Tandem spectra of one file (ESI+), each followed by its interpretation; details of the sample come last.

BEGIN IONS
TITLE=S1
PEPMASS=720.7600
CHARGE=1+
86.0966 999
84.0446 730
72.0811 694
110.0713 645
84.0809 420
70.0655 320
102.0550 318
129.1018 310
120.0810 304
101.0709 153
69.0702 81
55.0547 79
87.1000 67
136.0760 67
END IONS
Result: Candidate ion formulas, none certain: C48H98NO2+ 0.75. Under C48H98NO2+: fragment formulas: 69.0702 C5H9+, 55.0547 C4H7+. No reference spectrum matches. tR 4.1 min.

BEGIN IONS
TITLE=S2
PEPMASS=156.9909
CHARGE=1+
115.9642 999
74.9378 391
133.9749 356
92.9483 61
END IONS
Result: Likely inorganic or metal-containing ion. tR 9.6 min.

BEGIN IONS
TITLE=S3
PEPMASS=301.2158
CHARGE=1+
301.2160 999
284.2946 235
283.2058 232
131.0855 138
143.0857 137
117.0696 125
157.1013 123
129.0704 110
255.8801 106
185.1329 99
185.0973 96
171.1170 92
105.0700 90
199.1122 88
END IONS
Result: Composition C20H29O2+; not identified further. tR 6.1 min.
Peak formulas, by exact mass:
m/z 301.2160 C20H29O2+ precursor
m/z 283.2058 C20H27O+
m/z 199.1122 C14H15O+
m/z 185.1329 C14H17+
m/z 171.1170 C13H15+
m/z 157.1013 C12H13+
m/z 143.0857 C11H11+
m/z 131.0855 C10H11+
m/z 129.0704 C10H9+
m/z 117.0696 C9H9+
m/z 105.0700 C8H9+

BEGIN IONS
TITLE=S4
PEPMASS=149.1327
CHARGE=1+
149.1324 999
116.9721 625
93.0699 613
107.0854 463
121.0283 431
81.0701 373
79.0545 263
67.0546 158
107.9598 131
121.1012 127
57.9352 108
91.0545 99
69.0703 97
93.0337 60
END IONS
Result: Composition C11H17+; not identified further. tR 7.2 min.
Peak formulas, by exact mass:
m/z 149.1324 C11H17+ precursor
m/z 121.1012 C9H13+
m/z 107.0854 C8H11+
m/z 93.0699 C7H9+
m/z 91.0545 C7H7+
m/z 81.0701 C6H9+
m/z 79.0545 C6H7+
m/z 69.0703 C5H9+
m/z 67.0546 C5H7+

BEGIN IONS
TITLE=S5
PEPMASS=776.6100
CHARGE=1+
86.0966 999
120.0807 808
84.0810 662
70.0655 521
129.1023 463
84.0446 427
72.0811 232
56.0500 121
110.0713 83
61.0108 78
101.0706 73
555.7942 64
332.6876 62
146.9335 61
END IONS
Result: By mass alone: 129.1023 C6H13N2O+, 120.0807 C8H10N+, 110.0713 C5H8N3+, 101.0706 C4H9N2O+, 86.0966 C5H12N+, 84.0810 C5H10N+, 84.0446 C4H6NO+, 72.0811 C4H10N+, 70.0655 C4H8N+, 56.0500 C3H6N+. Possible markers: 120.0807 (phenylalanine immonium), 86.0966 (leucine or isoleucine immonium), 84.0810 (lysine or pipecolate immonium). No confident formula. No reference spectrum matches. tR 4.1 min.

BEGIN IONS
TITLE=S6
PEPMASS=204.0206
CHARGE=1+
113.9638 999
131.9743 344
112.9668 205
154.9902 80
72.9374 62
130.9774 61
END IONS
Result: Likely inorganic or metal-containing ion. tR 8.1 min.

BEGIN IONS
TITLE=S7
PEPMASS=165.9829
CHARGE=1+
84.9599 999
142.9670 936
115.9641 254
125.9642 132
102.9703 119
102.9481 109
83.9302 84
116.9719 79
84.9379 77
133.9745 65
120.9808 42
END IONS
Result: Likely inorganic or metal-containing ion. tR 3.9 min.

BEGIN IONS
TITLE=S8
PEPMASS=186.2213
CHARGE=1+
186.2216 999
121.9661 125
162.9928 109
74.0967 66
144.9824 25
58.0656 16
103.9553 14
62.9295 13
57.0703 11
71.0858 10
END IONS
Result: Tentative composition C12H28N+. tR 11.8 min.

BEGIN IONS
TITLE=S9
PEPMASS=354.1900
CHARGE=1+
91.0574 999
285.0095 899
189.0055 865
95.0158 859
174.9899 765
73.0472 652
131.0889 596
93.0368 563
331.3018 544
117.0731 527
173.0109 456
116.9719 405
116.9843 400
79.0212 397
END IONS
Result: No confident formula. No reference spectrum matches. tR 8.3 min.

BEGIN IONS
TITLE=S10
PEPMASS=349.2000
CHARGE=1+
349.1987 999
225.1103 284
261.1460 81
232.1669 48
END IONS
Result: Tentative composition C18H30NaO5+. A better scan would help confirm this. tR 4.6 min.
Peak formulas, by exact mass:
m/z 349.1987 C18H30NaO5+ precursor
m/z 261.1460 C14H22NaO3+
m/z 225.1103 C10H18NaO4+

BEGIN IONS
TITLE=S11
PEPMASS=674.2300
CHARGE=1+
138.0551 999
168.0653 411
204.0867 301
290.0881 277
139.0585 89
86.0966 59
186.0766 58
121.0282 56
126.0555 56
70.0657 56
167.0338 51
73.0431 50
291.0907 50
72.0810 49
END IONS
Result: By mass alone: 168.0653 C8H10NO3+, 138.0551 C7H8NO2+, 126.0555 C6H8NO2+, 86.0966 C5H12N+, 70.0657 C4H8N+. No confident formula. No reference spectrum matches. tR 5.0 min.

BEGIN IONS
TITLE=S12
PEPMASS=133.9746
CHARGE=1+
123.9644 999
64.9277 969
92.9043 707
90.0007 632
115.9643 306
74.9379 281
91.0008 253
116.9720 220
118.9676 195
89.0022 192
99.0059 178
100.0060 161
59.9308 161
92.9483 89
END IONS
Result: Likely inorganic or metal-containing ion. tR 7.6 min.

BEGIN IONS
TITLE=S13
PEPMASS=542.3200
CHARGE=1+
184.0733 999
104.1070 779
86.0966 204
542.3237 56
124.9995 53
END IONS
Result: By mass alone: 104.1070 C5H14NO+, 86.0966 C5H12N+. Possible markers: 104.1070 (choline). No confident formula. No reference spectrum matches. tR 5.2 min.

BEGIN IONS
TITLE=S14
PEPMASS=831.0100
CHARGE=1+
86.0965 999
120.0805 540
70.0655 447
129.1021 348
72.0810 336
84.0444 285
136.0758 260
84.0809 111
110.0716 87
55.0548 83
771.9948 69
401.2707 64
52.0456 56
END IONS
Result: By mass alone: 136.0758 C8H10NO+, 129.1021 C6H13N2O+, 120.0805 C8H10N+, 110.0716 C5H8N3+, 86.0965 C5H12N+, 84.0809 C5H10N+, 84.0444 C4H6NO+, 72.0810 C4H10N+, 70.0655 C4H8N+, 55.0548 C4H7+. Possible markers: 136.0758 (tyrosine immonium), 120.0805 (phenylalanine immonium), 86.0965 (leucine or isoleucine immonium). No confident formula. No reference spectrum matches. tR 5.1 min.

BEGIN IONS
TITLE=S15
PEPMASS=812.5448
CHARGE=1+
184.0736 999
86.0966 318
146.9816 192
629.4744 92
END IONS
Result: Tentative composition C42H80NNaO10P+. tR 8.2 min.
Peak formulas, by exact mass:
m/z 146.9816 C2H5NaO4P+
m/z 86.0966 C5H12N+

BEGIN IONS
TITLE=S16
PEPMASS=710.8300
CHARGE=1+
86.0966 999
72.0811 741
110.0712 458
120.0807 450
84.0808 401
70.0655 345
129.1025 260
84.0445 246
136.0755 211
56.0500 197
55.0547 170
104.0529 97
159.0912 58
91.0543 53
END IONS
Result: By mass alone: 159.0912 C10H11N2+, 136.0755 C8H10NO+, 129.1025 C6H13N2O+, 120.0807 C8H10N+, 110.0712 C5H8N3+, 91.0543 C7H7+, 86.0966 C5H12N+, 84.0808 C5H10N+, 84.0445 C4H6NO+, 72.0811 C4H10N+, 70.0655 C4H8N+, 56.0500 C3H6N+, 55.0547 C4H7+. Possible markers: 136.0755 (tyrosine immonium), 120.0807 (phenylalanine immonium), 110.0712 (histidine immonium). No confident formula. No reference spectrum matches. tR 4.6 min.

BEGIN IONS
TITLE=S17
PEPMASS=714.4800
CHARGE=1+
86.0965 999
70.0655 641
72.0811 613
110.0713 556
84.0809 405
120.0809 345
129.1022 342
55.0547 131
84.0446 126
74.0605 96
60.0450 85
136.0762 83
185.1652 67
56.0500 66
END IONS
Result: By mass alone: 136.0762 C8H10NO+, 129.1022 C6H13N2O+, 120.0809 C8H10N+, 110.0713 C5H8N3+, 86.0965 C5H12N+, 84.0809 C5H10N+, 84.0446 C4H6NO+, 74.0605 C3H8NO+, 72.0811 C4H10N+, 70.0655 C4H8N+, 60.0450 C2H6NO+, 56.0500 C3H6N+, 55.0547 C4H7+. Possible markers: 120.0809 (phenylalanine immonium), 110.0713 (histidine immonium), 86.0965 (leucine or isoleucine immonium). No confident formula. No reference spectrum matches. tR 4.4 min.

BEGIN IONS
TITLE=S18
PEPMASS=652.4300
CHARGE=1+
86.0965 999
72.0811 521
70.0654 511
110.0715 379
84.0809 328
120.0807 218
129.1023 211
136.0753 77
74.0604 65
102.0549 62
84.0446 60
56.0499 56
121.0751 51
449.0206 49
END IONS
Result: By mass alone: 129.1023 C6H13N2O+, 120.0807 C8H10N+, 110.0715 C5H8N3+, 102.0549 C4H8NO2+, 86.0965 C5H12N+, 84.0809 C5H10N+, 84.0446 C4H6NO+, 74.0604 C3H8NO+, 72.0811 C4H10N+, 70.0654 C4H8N+, 56.0499 C3H6N+. Possible markers: 120.0807 (phenylalanine immonium), 110.0715 (histidine immonium), 86.0965 (leucine or isoleucine immonium). No confident formula. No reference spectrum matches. tR 4.4 min.

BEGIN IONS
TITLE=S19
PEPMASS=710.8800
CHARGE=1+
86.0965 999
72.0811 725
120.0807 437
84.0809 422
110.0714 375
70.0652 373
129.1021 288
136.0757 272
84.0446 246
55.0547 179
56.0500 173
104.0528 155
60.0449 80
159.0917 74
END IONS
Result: By mass alone: 159.0917 C10H11N2+, 136.0757 C8H10NO+, 129.1021 C6H13N2O+, 120.0807 C8H10N+, 110.0714 C5H8N3+, 86.0965 C5H12N+, 84.0809 C5H10N+, 84.0446 C4H6NO+, 72.0811 C4H10N+, 70.0652 C4H8N+, 60.0449 C2H6NO+, 56.0500 C3H6N+, 55.0547 C4H7+. Possible markers: 136.0757 (tyrosine immonium), 120.0807 (phenylalanine immonium), 110.0714 (histidine immonium). No confident formula. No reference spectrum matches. tR 4.7 min.

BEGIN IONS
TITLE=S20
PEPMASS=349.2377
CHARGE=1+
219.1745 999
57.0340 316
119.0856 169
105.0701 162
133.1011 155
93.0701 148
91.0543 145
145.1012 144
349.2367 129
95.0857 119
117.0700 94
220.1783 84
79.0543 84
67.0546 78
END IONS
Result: Composition C21H33O4+; not identified further. A better scan would help confirm this. tR 5.6 min.
Peak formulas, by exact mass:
m/z 349.2367 C21H33O4+ precursor
m/z 219.1745 C15H23O+
m/z 145.1012 C11H13+
m/z 133.1011 C10H13+
m/z 119.0856 C9H11+
m/z 117.0700 C9H9+
m/z 105.0701 C8H9+
m/z 95.0857 C7H11+
m/z 93.0701 C7H9+
m/z 91.0543 C7H7+
m/z 79.0543 C6H7+
m/z 67.0546 C5H7+
m/z 57.0340 C3H5O+
Possible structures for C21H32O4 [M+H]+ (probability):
7% 6,7,16-trihydroxyhenicosa-8,10,14-trien-12-yn-2-one, CCCCCC(O)C=CC#CC=CC=CC(O)C(O)CCCC(C)=O
93% something else

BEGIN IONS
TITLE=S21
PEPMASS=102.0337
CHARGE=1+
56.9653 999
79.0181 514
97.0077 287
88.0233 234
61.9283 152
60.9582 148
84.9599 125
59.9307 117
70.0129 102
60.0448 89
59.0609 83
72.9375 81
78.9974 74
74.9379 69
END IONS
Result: No confident formula. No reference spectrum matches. tR 5.5 min.

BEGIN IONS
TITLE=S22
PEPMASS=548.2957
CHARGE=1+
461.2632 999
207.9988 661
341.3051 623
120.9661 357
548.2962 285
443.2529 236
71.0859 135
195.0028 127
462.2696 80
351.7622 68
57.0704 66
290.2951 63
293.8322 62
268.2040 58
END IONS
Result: A weak lead: LPS 18:0, C24H48NO9P, [M+Na]+. tR 7.1 min.
Peak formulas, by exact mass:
m/z 548.2962 C24H48NNaO9P+ precursor
m/z 461.2632 C21H43NaO7P+
m/z 443.2529 C21H41NaO6P+
m/z 341.3051 C21H41O3+
m/z 207.9988 C3H8NNaO6P+
m/z 195.0028 C3H9NaO6P+
m/z 71.0859 C5H11+
m/z 57.0704 C4H9+

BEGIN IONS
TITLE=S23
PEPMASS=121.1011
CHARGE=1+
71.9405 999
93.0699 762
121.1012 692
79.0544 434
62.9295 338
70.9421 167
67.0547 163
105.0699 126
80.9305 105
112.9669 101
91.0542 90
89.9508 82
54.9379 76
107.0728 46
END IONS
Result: Composition C9H13+; not identified further. tR 7.9 min.

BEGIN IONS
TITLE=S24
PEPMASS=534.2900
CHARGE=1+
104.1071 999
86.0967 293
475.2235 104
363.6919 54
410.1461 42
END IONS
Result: By mass alone: 104.1071 C5H14NO+, 86.0967 C5H12N+. Possible markers: 104.1071 (choline), 86.0967 (leucine or isoleucine immonium). Candidate ion formulas, none certain: C25H44NO11+ 0.16. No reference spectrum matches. tR 6.2 min.

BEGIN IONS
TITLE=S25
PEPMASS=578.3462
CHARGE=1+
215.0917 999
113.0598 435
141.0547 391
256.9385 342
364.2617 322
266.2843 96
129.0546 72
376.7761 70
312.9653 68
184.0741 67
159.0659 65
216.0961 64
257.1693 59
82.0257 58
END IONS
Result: Tentative composition C28H53NO9P+. Another ion of the same compound would help confirm this. tR 7.0 min.
Peak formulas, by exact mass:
m/z 364.2617 C18H39NO4P+
m/z 266.2843 C18H36N+
m/z 215.0917 C10H15O5+
m/z 184.0741 C5H15NO4P+
m/z 159.0659 C7H11O4+
m/z 141.0547 C7H9O3+
m/z 129.0546 C6H9O3+
m/z 113.0598 C6H9O2+

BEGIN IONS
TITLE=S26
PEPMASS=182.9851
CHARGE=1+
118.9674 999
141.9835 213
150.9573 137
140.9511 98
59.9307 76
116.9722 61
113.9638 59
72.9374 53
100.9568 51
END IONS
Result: Likely inorganic or metal-containing ion. tR 4.1 min.

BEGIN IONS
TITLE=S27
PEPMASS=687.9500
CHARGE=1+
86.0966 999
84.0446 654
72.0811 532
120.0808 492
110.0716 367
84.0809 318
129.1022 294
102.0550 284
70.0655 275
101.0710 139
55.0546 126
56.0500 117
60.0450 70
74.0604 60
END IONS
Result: By mass alone: 129.1022 C6H13N2O+, 120.0808 C8H10N+, 110.0716 C5H8N3+, 102.0550 C4H8NO2+, 101.0710 C4H9N2O+, 86.0966 C5H12N+, 84.0809 C5H10N+, 84.0446 C4H6NO+, 74.0604 C3H8NO+, 72.0811 C4H10N+, 70.0655 C4H8N+, 60.0450 C2H6NO+, 56.0500 C3H6N+, 55.0546 C4H7+. Possible markers: 120.0808 (phenylalanine immonium), 110.0716 (histidine immonium), 86.0966 (leucine or isoleucine immonium). No confident formula. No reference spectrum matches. tR 4.0 min.

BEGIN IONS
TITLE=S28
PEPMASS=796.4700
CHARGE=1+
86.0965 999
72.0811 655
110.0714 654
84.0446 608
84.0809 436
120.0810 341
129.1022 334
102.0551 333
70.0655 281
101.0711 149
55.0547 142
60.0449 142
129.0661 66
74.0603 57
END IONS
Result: By mass alone: 129.1022 C6H13N2O+, 129.0661 C5H9N2O2+, 120.0810 C8H10N+, 110.0714 C5H8N3+, 102.0551 C4H8NO2+, 101.0711 C4H9N2O+, 86.0965 C5H12N+, 84.0809 C5H10N+, 84.0446 C4H6NO+, 74.0603 C3H8NO+, 72.0811 C4H10N+, 70.0655 C4H8N+, 60.0449 C2H6NO+, 55.0547 C4H7+. Possible markers: 120.0810 (phenylalanine immonium), 110.0714 (histidine immonium), 86.0965 (leucine or isoleucine immonium). No confident formula. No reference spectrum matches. tR 4.0 min.

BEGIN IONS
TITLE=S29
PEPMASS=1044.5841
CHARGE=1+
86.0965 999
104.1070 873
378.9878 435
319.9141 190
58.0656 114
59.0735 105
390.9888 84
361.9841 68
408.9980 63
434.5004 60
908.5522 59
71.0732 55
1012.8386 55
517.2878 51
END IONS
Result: By mass alone: 104.1070 C5H14NO+, 86.0965 C5H12N+, 58.0656 C3H8N+. Possible markers: 104.1070 (choline), 86.0965 (leucine or isoleucine immonium). No confident formula. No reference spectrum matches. tR 6.2 min.

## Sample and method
Organism: Mus musculus
Acquired on: Q Exactive
Study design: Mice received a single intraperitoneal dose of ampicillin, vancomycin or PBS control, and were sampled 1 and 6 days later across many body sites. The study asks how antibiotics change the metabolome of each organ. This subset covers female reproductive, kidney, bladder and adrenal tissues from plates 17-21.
Material: uterine cervix
Extract: methanol-water (1:1)
Sex: female
Method: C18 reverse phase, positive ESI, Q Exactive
Study: ABX 3D Mouse Plates 17-21
